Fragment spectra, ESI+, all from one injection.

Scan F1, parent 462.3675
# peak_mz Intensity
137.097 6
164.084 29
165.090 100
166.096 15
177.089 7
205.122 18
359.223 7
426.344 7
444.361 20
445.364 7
Tentative formulas, best first: C25H53NO4P+ 0.23. By mass alone: 137.097 C9H13O+. Eluted at 11.2 min.

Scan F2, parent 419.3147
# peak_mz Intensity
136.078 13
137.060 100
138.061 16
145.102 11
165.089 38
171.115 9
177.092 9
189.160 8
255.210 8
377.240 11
Ion formula probably C26H43O4+. (p = 0.69). Eluted at 9.7 min.
Annotated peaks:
  137.060 C8H9O2+
  145.102 C11H13+
  255.210 C19H27+

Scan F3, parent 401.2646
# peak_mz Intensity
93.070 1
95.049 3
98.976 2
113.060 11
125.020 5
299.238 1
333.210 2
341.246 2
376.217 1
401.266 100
C23H38NaO4+; most likely C23H38O4 as [M+Na]+. No structure assigned. (p = 0.88). Eluted at 10.6 min.
Candidates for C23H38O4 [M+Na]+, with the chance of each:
  Persenone A, CCCCCC=CCC=CCCCCCC=CC(=O)CC(O)COC(C)=O, p=0.07
  CCC=CC=CC=CCCCCCCCCC1(C)CC(C)(CC(=O)O)OO1, p=0.06
  other, p=0.87
Annotated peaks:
  93.070 C7H9+
  95.049 C6H7O+
  113.060 C6H9O2+
  125.020 C4H6NaO3+
  299.238 C21H31O+
  341.246 C21H34NaO2+ (C2H4O2 lost)
  401.266 C23H38NaO4+ (precursor)

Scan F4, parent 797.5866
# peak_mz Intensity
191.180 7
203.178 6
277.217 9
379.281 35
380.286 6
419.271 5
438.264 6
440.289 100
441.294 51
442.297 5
Ion formula probably C45H83NO8P+. The selected precursor is its M+1 isotope peak. (p = 0.63). Eluted at 10.7 min.

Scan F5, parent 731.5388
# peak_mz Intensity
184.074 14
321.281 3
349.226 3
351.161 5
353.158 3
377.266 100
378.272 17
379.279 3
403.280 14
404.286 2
The ion is C42H76NaO8+. A better scan would help confirm this. (p = 0.92). Eluted at 11.1 min.
Annotated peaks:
  403.280 C23H40NaO4+

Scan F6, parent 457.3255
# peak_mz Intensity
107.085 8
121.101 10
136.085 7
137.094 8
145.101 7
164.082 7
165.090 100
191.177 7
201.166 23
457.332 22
By mass alone: 145.101 C11H13+, 121.101 C9H13+. Eluted at 9.8 min.

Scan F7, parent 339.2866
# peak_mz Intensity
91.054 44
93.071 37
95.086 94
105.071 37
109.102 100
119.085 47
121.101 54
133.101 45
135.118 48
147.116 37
Ion formula probably C21H39O3+. A better scan would help confirm this. (p = 0.79). Eluted at 9.7 min.
Annotated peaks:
  91.054 C7H7+
  95.086 C7H11+
  109.102 C8H13+
  119.085 C9H11+
  121.101 C9H13+
  133.101 C10H13+
  147.116 C11H15+

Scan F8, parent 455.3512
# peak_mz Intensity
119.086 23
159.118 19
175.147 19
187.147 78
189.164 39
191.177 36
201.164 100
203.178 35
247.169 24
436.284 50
C30H47O3+; most likely C30H46O3 as [M+H]+. No structure assigned. Likely class: Prenol lipids. (p = 0.72). Eluted at 10.2 min.
Candidates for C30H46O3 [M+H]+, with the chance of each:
  3-Hydroxy-11-ursen-28,13-olide, CC1CCC23CCC4(C)C5(C)CCC6C(C)(C)C(O)CCC6(C)C5C=CC4(OC2=O)C3C1C, p=0.16
  3alpha-hydroxyolean-11-en-28,13beta-olide, CC1(C)CCC23CCC4(C)C5(C)CCC6C(C)(C)C(O)CCC6(C)C5C=CC4(OC2=O)C3C1, p=0.04
  Abruslactone A, CC12CC(OC1=O)C1(C)CCC3(C)C(=CCC4C5(C)CCC(O)C(C)(C)C5CCC43C)C1C2, p=0.03
  other, p=0.77
Annotated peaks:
  119.086 C9H11+
  175.147 C13H19+
  189.164 C14H21+
  201.164 C15H21+
  203.178 C15H23+
  247.169 C16H23O2+

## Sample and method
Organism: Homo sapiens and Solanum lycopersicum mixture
Acquired on: maXis
Study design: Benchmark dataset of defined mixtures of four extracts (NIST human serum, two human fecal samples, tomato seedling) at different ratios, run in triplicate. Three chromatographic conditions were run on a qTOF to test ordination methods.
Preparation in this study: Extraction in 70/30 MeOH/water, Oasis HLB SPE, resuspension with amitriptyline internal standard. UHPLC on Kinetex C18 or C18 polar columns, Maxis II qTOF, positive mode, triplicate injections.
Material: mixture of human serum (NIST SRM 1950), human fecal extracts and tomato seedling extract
Extract: 70/30 methanol/water, SPE Oasis HLB
Serum percent: 0
Study: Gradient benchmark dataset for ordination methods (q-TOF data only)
Keywords: Non targeted LC-MS/MS, metabolomics, Benchmarking dataset, Gradient benchmarking dataset, Pyramid benchmarking dataset
MassIVE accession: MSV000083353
